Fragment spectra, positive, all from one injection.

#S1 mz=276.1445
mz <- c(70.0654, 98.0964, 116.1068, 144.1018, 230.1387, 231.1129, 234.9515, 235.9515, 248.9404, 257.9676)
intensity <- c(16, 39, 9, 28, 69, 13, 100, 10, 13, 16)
ion <- c("C4H8N+", "C6H12N+", "C6H14NO+", "C7H14NO2+", "C11H20NO4+", NA, NA, NA, NA, NA)
Likely formula C12H21NO6 ([M+H]+, ion C12H22NO6+). A better scan would help confirm this. (p = 0.79). Retention 1.0 min.

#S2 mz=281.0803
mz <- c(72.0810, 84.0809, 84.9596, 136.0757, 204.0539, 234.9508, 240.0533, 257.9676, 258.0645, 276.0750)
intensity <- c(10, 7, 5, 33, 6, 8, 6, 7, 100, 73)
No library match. No confident formula. Low-mass fragments fit 136.0757 C8H10NO+, 84.0809 C5H10N+, 72.0810 C4H10N+. Commonly read as 136.0757 (tyrosine immonium), though other structures fit. Retention 0.8 min.

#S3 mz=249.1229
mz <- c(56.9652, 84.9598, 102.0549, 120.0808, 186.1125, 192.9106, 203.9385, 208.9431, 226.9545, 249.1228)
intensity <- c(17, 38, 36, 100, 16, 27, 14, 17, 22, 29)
Likely formula C13H16N2O3 ([M+H]+, ion C13H17N2O3+). Retention 1.2 min.

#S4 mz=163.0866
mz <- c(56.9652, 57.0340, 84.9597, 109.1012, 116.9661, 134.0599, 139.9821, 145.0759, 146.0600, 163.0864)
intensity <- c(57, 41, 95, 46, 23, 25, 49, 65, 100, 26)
Likely formula C9H10N2O ([M+H]+, ion C9H11N2O+). Retention 0.9 min.

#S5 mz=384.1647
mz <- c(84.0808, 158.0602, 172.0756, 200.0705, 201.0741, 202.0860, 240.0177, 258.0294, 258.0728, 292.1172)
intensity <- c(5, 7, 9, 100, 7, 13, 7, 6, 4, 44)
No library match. Tentative formulas, best first: C18H26NO8+, score 0.43; C19H30NO3S2+, score 0.15. Low-mass fragments fit 84.0808 C5H10N+. Retention 1.0 min.

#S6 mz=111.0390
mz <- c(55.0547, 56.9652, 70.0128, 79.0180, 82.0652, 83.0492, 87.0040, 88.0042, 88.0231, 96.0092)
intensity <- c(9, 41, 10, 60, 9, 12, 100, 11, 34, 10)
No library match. No confident formula. Retention 0.9 min.

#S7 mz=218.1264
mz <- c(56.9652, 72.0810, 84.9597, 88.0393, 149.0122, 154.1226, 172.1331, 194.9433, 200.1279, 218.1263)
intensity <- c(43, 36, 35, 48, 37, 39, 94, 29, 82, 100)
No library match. No confident formula. Low-mass fragments fit 154.1226 C9H16NO+, 72.0810 C4H10N+. Retention 0.8 min.

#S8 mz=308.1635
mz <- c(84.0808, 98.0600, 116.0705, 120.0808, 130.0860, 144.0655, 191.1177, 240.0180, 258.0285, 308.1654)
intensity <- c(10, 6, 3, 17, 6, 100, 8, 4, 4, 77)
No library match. Tentative formulas, best first: C12H26N3O4S+, score 0.69. Top candidate: [M+H]+ of C12H25N3O4S. Under C12H26N3O4S+: main product ions: 191.1177 C11H15N2O+, 144.0655 C6H10NO3+, 130.0860 C6H12NO2+, 120.0808 C8H10N+, 98.0600 C5H8NO+, 84.0808 C5H10N+. Retention 1.1 min.

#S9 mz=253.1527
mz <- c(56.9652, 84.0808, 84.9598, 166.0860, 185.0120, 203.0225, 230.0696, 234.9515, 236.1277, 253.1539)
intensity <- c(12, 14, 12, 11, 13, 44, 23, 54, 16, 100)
Tentative composition C13H21N2O3+. A better scan would help confirm this. Retention 1.0 min.

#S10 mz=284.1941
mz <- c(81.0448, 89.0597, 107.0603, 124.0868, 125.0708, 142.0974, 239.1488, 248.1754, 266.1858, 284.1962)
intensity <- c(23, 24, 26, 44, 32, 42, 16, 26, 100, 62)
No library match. No confident formula. Low-mass fragments fit 89.0597 C4H9O2+, 81.0448 C4H5N2+. Commonly read as 89.0597 (polyethylene glycol unit), though other structures fit. Retention 0.9 min.

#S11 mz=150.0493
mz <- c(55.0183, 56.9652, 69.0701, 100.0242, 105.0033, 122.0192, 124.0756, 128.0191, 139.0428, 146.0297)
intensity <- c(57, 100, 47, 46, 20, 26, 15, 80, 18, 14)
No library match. No confident formula. Neutral losses: C2H4 to 122.0192. Retention 0.8 min.

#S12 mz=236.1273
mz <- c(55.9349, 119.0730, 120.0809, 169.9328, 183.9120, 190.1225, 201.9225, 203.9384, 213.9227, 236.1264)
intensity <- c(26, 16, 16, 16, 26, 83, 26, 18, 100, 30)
The ion is C13H18NO3+. A better scan would help confirm this. Retention 0.8 min.

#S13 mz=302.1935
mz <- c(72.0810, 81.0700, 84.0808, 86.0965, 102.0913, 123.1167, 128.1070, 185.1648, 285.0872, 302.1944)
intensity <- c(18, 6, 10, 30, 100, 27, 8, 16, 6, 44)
ion <- c("C4H10N+", "C6H9+", "C5H10N+", "C5H12N+", "C5H12NO+", "C9H15+", "C7H14NO+", NA, NA, "precursor")
Tentative composition C15H28NO5+. (p = 0.74). Retention 0.8 min.
Structure candidates for C15H27NO5 [M+H]+, most likely first: CC1(C)CC(OC(=O)CCC(=O)O)CC(C)(C)N1CCO: 0.18; CCON1C(C)(C)CC(OC(=O)CCC(=O)O)CC1(C)C: 0.05; other: 0.77

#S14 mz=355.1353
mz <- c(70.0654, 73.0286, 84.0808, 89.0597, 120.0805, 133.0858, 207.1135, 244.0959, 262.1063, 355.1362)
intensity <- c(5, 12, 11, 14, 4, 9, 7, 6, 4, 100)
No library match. No confident formula. Low-mass fragments fit 120.0805 C8H10N+, 89.0597 C4H9O2+, 84.0808 C5H10N+, 73.0286 C3H5O2+, 70.0654 C4H8N+. Commonly read as 120.0805 (phenylalanine immonium), 89.0597 (polyethylene glycol unit), 84.0808 (lysine or pipecolate immonium), though other structures fit. Retention 0.9 min.

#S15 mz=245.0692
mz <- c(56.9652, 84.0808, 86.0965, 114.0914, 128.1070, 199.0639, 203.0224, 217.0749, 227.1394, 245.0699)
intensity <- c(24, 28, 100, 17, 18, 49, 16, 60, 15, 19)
Reads as metal adduct ion. A better scan would help confirm this. (p = 0.83). Retention 0.8 min.

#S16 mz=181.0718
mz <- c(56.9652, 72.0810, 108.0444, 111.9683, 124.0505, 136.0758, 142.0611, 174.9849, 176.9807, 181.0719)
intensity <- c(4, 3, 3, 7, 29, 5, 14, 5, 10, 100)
ion <- c(NA, NA, "C6H6NO+", NA, "C5H6N3O+", NA, "C5H8N3O2+", NA, NA, "precursor")
Likely formula C7H8N4O2 ([M+H]+, ion C7H9N4O2+). (p = 0.88). Retention 0.7 min.
Structure candidates for C7H8N4O2 [M+H]+, most likely first: Theophylline, Cn1c(=O)c2[nH]cnc2n(C)c1=O: 0.26; other: 0.74

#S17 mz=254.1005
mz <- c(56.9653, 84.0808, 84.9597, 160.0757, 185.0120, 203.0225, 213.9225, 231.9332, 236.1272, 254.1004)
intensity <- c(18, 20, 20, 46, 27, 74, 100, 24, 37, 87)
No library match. No confident formula. Low-mass fragments fit 84.0808 C5H10N+. Commonly read as 84.0808 (lysine or pipecolate immonium), though other structures fit. Retention 1.0 min.

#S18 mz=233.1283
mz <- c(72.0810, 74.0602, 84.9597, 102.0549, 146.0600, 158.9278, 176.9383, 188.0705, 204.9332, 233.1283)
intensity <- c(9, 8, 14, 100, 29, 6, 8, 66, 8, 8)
ion <- c("C4H10N+", "C3H8NO+", NA, "C4H8NO2+ (*C(C(=O)O)N(C)C)", "C9H8NO+", NA, NA, "C11H10NO2+", NA, "precursor")
Likely 2-(dimethylamino)-3-(1H-indol-3-yl)propanoic acid, CN(C)C(Cc1c[nH]c2ccccc12)C(=O)O (C13H16N2O2, [M+H]+). (p = 0.76). Retention 1.1 min.
Structure candidates for C13H16N2O2 [M+H]+, most likely first: 2-(dimethylamino)-3-(1H-indol-3-yl)propanoic acid, CN(C)C(Cc1c[nH]c2ccccc12)C(=O)O: 0.76; other: 0.24

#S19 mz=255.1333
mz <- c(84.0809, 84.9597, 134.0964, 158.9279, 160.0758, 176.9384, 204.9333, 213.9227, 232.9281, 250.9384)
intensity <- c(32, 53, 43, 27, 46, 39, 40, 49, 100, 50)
Tentative composition C12H19N2O4+. A better scan would help confirm this. Much of the strong signal is not assigned to this ion. Retention 1.0 min.

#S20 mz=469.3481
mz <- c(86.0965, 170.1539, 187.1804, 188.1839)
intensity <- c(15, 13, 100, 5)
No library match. Tentative formulas, best first: C22H49N2O8+, score 0.09. Low-mass fragments fit 170.1539 C10H20NO+, 86.0965 C5H12N+. Commonly read as 86.0965 (leucine or isoleucine immonium), though other structures fit. Retention 1.1 min.

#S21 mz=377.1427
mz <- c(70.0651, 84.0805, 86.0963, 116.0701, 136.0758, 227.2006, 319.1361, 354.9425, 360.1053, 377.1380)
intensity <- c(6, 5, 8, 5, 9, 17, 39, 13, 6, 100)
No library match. No confident formula. Low-mass fragments fit 136.0758 C8H10NO+, 116.0701 C5H10NO2+, 86.0963 C5H12N+, 84.0805 C5H10N+, 70.0651 C4H8N+. Commonly read as 136.0758 (tyrosine immonium), 86.0963 (leucine or isoleucine immonium), 70.0651 (proline immonium), though other structures fit. Retention 1.2 min.

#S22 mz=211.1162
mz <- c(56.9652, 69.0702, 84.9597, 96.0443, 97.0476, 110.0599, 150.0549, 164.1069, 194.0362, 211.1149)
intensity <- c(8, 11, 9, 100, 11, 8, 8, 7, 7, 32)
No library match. No confident formula. Low-mass fragments fit 69.0702 C5H9+. Retention 1.0 min.

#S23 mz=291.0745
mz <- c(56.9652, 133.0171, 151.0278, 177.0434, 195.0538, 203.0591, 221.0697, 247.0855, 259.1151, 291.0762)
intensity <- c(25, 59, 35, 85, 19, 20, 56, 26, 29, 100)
Reads as calcium adduct ion (CaC10H19O7+). (p = 0.53). Retention 0.8 min.

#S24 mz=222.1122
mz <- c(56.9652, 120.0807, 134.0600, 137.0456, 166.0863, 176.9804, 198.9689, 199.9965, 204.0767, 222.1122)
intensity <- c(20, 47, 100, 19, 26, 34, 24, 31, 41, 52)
ion <- c(NA, "C8H10N+", "C8H8NO+", NA, "C9H12NO2+", NA, NA, NA, NA, "precursor")
Likely formula C12H15NO3 ([M+H]+, ion C12H16NO3+). (p = 0.74). Retention 0.9 min.

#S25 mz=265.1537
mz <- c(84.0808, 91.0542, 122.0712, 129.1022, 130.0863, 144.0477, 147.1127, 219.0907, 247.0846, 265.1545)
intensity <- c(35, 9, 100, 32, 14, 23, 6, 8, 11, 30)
Likely formula C14H20N2O3 ([M+H]+, ion C14H21N2O3+). Retention 1.0 min.

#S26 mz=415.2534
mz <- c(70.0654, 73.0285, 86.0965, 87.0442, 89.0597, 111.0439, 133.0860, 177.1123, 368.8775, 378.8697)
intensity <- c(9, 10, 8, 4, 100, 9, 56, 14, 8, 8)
ion <- c(NA, "C3H5O2+", NA, "C4H7O2+", "C4H9O2+", "C6H7O2+", "C6H13O3+", "C8H17O4+", NA, NA)
[M+H]+ of C18H38O10; probably Nonaethylene glycol, OCCOCCOCCOCCOCCOCCOCCOCCOCCO or a near isomer. Likely class: Organooxygen compounds. (p = 0.76). Retention 0.8 min.
Structure candidates for C18H38O10 [M+H]+, most likely first: Nonaethylene glycol, OCCOCCOCCOCCOCCOCCOCCOCCOCCO: 0.41; other: 0.59

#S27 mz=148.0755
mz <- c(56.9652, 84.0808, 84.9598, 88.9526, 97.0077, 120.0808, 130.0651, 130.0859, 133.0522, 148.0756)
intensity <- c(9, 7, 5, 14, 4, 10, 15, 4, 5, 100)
Likely formula C9H9NO ([M+H]+, ion C9H10NO+). Retention 1.0 min.

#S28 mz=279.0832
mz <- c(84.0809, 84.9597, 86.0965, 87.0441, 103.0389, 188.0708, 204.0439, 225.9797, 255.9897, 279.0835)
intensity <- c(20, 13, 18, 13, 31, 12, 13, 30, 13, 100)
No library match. No confident formula. Low-mass fragments fit 103.0389 C4H7O3+, 87.0441 C4H7O2+. Retention 1.1 min.

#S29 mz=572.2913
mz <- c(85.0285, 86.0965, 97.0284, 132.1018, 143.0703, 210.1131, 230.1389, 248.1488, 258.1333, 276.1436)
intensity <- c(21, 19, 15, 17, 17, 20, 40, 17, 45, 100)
ion <- c("C4H5O2+", "C5H12N+", "C5H5O2+", "C6H14NO2+", "C7H11O3+", "C11H16NO3+", "C11H20NO4+", "C11H22NO5+", "C12H20NO5+", "C12H22NO6+")
Tentative composition C24H46NO14+. (p = 0.75). Retention 0.9 min.

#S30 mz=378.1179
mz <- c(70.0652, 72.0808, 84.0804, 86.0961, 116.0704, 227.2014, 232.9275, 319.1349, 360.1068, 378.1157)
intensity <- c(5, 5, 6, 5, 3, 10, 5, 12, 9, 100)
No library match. No confident formula. Neutral losses: H2O to 360.1068. Low-mass fragments fit 116.0704 C5H10NO2+, 86.0961 C5H12N+, 84.0804 C5H10N+, 72.0808 C4H10N+, 70.0652 C4H8N+. Commonly read as 86.0961 (leucine or isoleucine immonium), 84.0804 (lysine or pipecolate immonium), 70.0652 (proline immonium), though other structures fit. Retention 1.1 min.

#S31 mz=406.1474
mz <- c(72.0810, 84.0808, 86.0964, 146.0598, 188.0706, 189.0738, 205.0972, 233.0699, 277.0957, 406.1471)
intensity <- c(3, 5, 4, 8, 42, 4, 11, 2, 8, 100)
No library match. No confident formula. Low-mass fragments fit 86.0964 C5H12N+, 84.0808 C5H10N+, 72.0810 C4H10N+. Retention 0.8 min.

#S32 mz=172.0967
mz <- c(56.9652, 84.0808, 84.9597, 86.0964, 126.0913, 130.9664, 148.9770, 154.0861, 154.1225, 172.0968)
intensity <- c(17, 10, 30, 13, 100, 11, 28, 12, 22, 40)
ion <- c(NA, "C5H10N+", NA, "C5H12N+", "C7H12NO+", NA, NA, "C8H12NO2+", NA, "precursor")
Likely formula C8H13NO3 ([M+H]+, ion C8H14NO3+). (p = 0.82). Retention 0.9 min.

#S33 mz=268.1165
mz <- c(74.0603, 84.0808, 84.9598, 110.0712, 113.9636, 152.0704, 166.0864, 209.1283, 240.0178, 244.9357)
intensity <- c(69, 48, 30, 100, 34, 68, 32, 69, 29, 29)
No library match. No confident formula. Low-mass fragments fit 110.0712 C5H8N3+, 84.0808 C5H10N+, 74.0603 C3H8NO+. Commonly read as 110.0712 (histidine immonium), 84.0808 (lysine or pipecolate immonium), though other structures fit. Retention 1.0 min.

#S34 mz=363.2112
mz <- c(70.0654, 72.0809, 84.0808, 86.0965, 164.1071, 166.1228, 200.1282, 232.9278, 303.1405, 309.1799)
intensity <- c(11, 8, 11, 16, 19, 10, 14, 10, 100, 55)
ion <- c("C4H8N+", "C4H10N+", "C5H10N+", "C5H12N+", "C10H14NO+", "C10H16NO+", "C10H18NO3+", NA, NA, "C16H25N2O4+")
Tentative composition C16H31N2O7+. A better scan would help confirm this. (p = 0.73). Retention 1.0 min.

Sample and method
Sample origin: Homo sapiens
MS platform: Q Exactive
Study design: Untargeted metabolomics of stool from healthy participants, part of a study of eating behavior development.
Clinical group: healthy
Method: C18 RP-UHPLC, Q Exactive, positive mode
Material: stool
Extract: ethanol-water (9:1)
Dataset: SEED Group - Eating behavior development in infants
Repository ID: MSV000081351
